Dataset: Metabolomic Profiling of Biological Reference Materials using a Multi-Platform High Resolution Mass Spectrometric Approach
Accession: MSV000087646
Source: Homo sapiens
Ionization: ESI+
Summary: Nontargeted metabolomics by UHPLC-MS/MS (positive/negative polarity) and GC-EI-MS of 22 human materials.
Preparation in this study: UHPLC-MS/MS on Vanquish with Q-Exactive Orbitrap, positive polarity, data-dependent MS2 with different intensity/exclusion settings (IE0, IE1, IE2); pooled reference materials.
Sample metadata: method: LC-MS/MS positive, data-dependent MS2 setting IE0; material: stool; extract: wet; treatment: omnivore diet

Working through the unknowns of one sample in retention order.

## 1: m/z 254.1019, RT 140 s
84.081 15 C5H10N+
92.078 3
123.055 2
124.039 33 C6H6NO2+
125.071 10
130.086 12 C6H12NO2+
136.041 2
172.076 2 C11H10NO+ (CH6O4 lost)
177.028 2
190.086 2 C11H12NO2+ (CH2O2 + H2O lost)
208.063 17
209.128 5
236.065 2
236.092 5 C12H14NO4+ (H2O lost)
254.102 100 precursor
Interpretation: Ion formula probably C12H16NO5+.
Structure candidates for C12H15NO5 [M+H]+, most likely first: CCOCC1COc2cc(C(=O)O)c(N)cc2O1 (10%); CC(O)C(O)C1=CCCC(=C2C(=O)CNC2=O)O1 (in silico) (4%); none of these (86%)

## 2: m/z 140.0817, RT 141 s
54.034 1
81.045 44 C4H5N2+ (C2H5NO lost)
116.965 2
122.071 32 C6H8N3+ (H2O lost)
140.082 100 precursor
Interpretation: Likely 4-Amino-5-hydroxymethyl-2-methylpyrimidine, Cc1ncc(CO)c(=N)[nH]1 (C6H9N3O, [M+H]+). Class: Diazines.
Structure candidates for C6H9N3O [M+H]+, most likely first: 4-Amino-5-hydroxymethyl-2-methylpyrimidine, Cc1ncc(CO)c(=N)[nH]1 (80%); none of these (20%)

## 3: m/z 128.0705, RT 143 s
55.055 17 C4H7+ (C2H3NO2 lost)
57.045 6
82.029 2
82.065 100 C5H8N+ (CH2O2 lost)
84.081 2
86.993 4
100.024 12
100.076 6 C5H10NO+ (CO lost)
105.003 14
118.035 6
123.014 3
128.071 63
Interpretation: Ion C6H10NO2+, likely [M+H]+ of C6H9NO2; structure open.

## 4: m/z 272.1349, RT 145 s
60.056 2
70.065 2 C4H8N+
152.082 1
153.065 2 C7H9N2O2+
175.119 1
194.093 2 C9H12N3O2+ (CH6N2O2 lost)
195.076 14 C9H11N2O3+ (CH7N3O lost)
212.103 2 C9H14N3O3+ (CH4N2O lost)
213.087 36 C9H13N2O4+ (CH5N3 lost)
213.122 1
230.114 1
255.108 9 C10H15N4O4+ (NH3 lost)
255.144 1
272.135 100 precursor
Interpretation: Ion C10H18N5O4+, likely [M+H]+ of C10H17N5O4; structure open.
Structure candidates for C10H17N5O4 [M+H]+, most likely first: cyclo(L-arginyl-aspartyl), N=C(N)NCCCC1NC(=O)C(CC(=O)O)NC1=O (30%); none of these (70%)

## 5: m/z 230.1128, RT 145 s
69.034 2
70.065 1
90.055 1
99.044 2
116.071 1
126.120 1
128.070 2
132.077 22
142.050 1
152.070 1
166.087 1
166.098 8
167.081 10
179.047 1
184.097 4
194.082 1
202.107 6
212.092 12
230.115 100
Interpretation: Losses from the precursor: CH2O2 + H2O to 166.098. Fragments with one fitting formula: 167.081 C8H11N2O2+, 152.070 C8H10NO2+, 142.050 C6H8NO3+, 128.070 C6H10NO2+, 116.071 C5H10NO2+, 99.044 C5H7O2+, 69.034 C4H5O+. Formula: undetermined. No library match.

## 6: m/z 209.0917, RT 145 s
84.080 4 C5H10N+
87.044 28 C4H7O2+
112.086 4
123.055 42 C6H7N2O+ (C4H6O2 lost)
203.938 4
209.092 100 precursor
Interpretation: Likely 4-(3-carbamoylpyridin-1-ium-1-yl)butanoic acid, NC(=O)c1ccc[n+](CCCC(=O)O)c1 (C10H13N2O3, [M]+).
Structure candidates for C10H13N2O3 [M]+, most likely first: 4-(3-carbamoylpyridin-1-ium-1-yl)butanoic acid, NC(=O)c1ccc[n+](CCCC(=O)O)c1 (71%); none of these (29%)

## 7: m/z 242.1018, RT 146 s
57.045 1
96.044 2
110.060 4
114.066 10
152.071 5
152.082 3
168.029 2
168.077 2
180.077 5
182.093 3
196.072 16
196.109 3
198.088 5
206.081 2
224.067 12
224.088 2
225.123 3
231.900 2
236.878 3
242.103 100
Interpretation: Losses from the precursor: 2 H2O to 206.081, C5H8O4 to 110.060, C6H10O4 to 96.044. Fragments with one fitting formula: 168.077 C7H10N3O2+, 152.082 C7H10N3O+, 152.071 C8H10NO2+, 114.066 C4H8N3O+, 110.060 C6H8NO+, 96.044 C5H6NO+, 57.045 C2H5N2+. Formula: undetermined. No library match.

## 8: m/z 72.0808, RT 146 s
53.039 4
55.055 100 C4H7+ (NH3 lost)
56.050 6 C3H6N+ (CH4 lost)
57.058 31
72.081 83 precursor
Interpretation: Ion formula C4H10N+; adduct and structure open.

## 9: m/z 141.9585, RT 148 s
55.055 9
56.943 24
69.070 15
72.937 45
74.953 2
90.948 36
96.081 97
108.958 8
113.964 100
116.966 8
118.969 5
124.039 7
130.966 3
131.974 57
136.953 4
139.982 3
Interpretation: Reads as inorganic or metal-containing ion.

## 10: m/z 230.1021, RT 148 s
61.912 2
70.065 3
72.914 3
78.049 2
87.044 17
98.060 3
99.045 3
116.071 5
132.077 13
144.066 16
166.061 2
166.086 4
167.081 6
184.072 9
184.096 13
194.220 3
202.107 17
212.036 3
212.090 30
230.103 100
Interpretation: Losses from the precursor: CO to 202.107, CH2O2 to 184.096, CH2O2 + H2O to 166.086. Fragments with one fitting formula: 144.066 C6H10NO3+, 116.071 C5H10NO2+, 99.045 C5H7O2+, 98.060 C5H8NO+, 87.044 C4H7O2+, 70.065 C4H8N+. Formula: undetermined. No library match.

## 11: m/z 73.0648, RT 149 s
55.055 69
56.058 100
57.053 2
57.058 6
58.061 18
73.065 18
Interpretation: Ion C4H9O+, likely [M+H]+ of C4H8O; structure open.

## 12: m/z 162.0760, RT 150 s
55.055 26 C4H7+
56.050 11 C3H6N+
56.058 7
58.066 5 C3H8N+
60.081 62 C3H10N+
61.084 22
62.060 23 C2H8NO+
62.088 4
83.049 12 C5H7O+ (CH5NO3 lost)
84.044 98 C4H6NO+ (C2H6O3 lost)
87.044 9 C4H7O2+ (C2H5NO2 lost)
98.096 6
101.060 56 C5H9O2+ (CH3NO2 lost)
102.063 30
103.064 61
116.071 100 C5H10NO2+ (CH2O2 lost)
116.107 6
126.091 60
130.050 54 C5H8NO3+ (CH4O lost)
144.102 20
145.049 16 C6H9O4+ (NH3 lost)
162.076 21 precursor
Interpretation: [M+H]+ of C6H11NO4; best candidate, uncertain: Glutamic acid gamma methyl ester, COC(=O)CCC(N)C(=O)O.
Structure candidates for C6H11NO4 [M+H]+, most likely first: Glutamic acid gamma methyl ester, COC(=O)CCC(N)C(=O)O (58%); 3-aminoadipic acid, NC(CCC(=O)O)CC(=O)O (5%); none of these (37%)

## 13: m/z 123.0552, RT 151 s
81.045 74 C4H5N2+ (C2H2O lost)
95.060 40 C5H7N2+ (CO lost)
99.055 3
123.055 100 precursor
Interpretation: Likely imidazole propionate, O=C(O)CCc1c[nH]cn1 (C6H8N2O2, [M+H-H2O]+). Class: Azoles.
Structure candidates for C6H8N2O2 [M+H-H2O]+, most likely first: imidazole propionate, O=C(O)CCc1c[nH]cn1 (81%); none of these (19%)

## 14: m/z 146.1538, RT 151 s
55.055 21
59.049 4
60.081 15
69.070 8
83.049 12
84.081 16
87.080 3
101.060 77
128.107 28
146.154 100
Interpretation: Ion formula C8H20NO+; adduct and structure open.

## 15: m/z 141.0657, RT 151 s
81.045 19 C4H5N2+ (C2H4O2 lost)
95.060 9 C5H7N2+ (CH2O2 lost)
123.055 100 C6H7N2O+ (H2O lost)
141.066 23 precursor
Interpretation: [M+H]+ of C6H8N2O2; best candidate, uncertain: imidazole propionate, O=C(O)CCc1c[nH]cn1.
Structure candidates for C6H8N2O2 [M+H]+, most likely first: imidazole propionate, O=C(O)CCc1c[nH]cn1 (53%); 2-(1,2-dihydropyrazin-2-yl)acetic acid, O=C(O)CC1C=NC=CN1 (5%); none of these (42%)

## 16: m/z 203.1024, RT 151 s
60.045 23 C2H6NO+
70.065 8 C4H8N+
114.066 6
116.070 100 C5H10NO2+ (C3H5NO2 lost)
157.097 3
158.027 3
185.092 8 C8H13N2O3+ (H2O lost)
203.102 32 precursor
Interpretation: Likely Ser-Pro, NC(CO)C(=O)N1CCCC1C(=O)O or a close isomer (C8H14N2O4, [M+H]+).
Structure candidates for C8H14N2O4 [M+H]+, most likely first: Ser-Pro, NC(CO)C(=O)N1CCCC1C(=O)O (74%); none of these (26%)

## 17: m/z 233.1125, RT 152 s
55.055 3
60.081 4 C3H10N+
72.081 100 C4H10N+
114.066 6
116.071 5 C5H10NO2+
130.086 2
134.045 2
174.076 21 C7H12NO4+ (C2H5NO lost)
187.107 3
233.115 9 precursor
Interpretation: [M+H]+ of C9H16N2O5; a weak lead is H-val-asp-oh, CC(C)C(N)C(=O)NC(CC(=O)O)C(=O)O or something close to it. Class: Carboxylic acids and derivatives.
Structure candidates for C9H16N2O5 [M+H]+, most likely first: H-val-asp-oh, CC(C)C(N)C(=O)NC(CC(=O)O)C(=O)O (70%); none of these (30%)

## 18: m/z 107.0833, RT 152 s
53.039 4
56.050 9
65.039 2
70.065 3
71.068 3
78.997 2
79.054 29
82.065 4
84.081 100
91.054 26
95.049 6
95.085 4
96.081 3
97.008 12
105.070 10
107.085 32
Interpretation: Formula: undetermined. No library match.

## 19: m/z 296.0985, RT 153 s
84.081 6 C5H10N+
97.029 3 C5H5O2+
99.044 3
130.086 6
152.057 84 C5H6N5O+
196.064 3
204.052 4 C8H6N5O2+ (C3H8O3 lost)
206.970 2
218.047 2
218.067 7 C9H8N5O2+ (C2H6O3 lost)
222.043 2
224.983 5
230.067 3
232.084 2
242.994 5
244.972 2
248.058 9
250.074 11
260.055 2
260.081 6
278.089 21
296.099 100 precursor
Interpretation: Ion C11H14N5O5+, likely [M+H]+ of C11H13N5O5; structure open.

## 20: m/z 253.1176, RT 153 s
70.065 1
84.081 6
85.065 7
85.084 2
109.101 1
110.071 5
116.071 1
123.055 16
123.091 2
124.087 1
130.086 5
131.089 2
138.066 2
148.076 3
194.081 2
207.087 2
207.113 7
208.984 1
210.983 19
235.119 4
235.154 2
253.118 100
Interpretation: Losses from the precursor: CH2O2 to 207.113. Fragments with one fitting formula: 130.086 C6H12NO2+, 124.087 C6H10N3+, 123.091 C7H11N2+, 123.055 C6H7N2O+, 116.071 C5H10NO2+, 110.071 C5H8N3+, 109.101 C8H13+, 85.065 C5H9O+, 84.081 C5H10N+, 70.065 C4H8N+. Commonly read as 110.071 (histidine immonium), 84.081 (lysine or pipecolate immonium), though other structures fit. Formula: undetermined. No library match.

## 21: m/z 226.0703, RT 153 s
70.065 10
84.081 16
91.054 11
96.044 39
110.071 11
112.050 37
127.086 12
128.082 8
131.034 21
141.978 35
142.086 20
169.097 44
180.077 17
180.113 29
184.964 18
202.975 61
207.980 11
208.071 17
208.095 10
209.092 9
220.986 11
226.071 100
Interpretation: Ion formula C10H12NO5+; adduct and structure open. This scan alone may not settle the call.

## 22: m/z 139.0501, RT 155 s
93.045 5 C5H5N2+ (CH2O2 lost)
95.060 11 C5H7N2+ (CO2 lost)
121.040 53 C6H5N2O+ (H2O lost)
139.050 100 precursor
Interpretation: Likely Urocanic acid, O=C(O)C=Cc1cnc[nH]1 (C6H6N2O2, [M+H]+). Class: Azoles.
Structure candidates for C6H6N2O2 [M+H]+, most likely first: Urocanic acid, O=C(O)C=Cc1cnc[nH]1 (81%); none of these (19%)
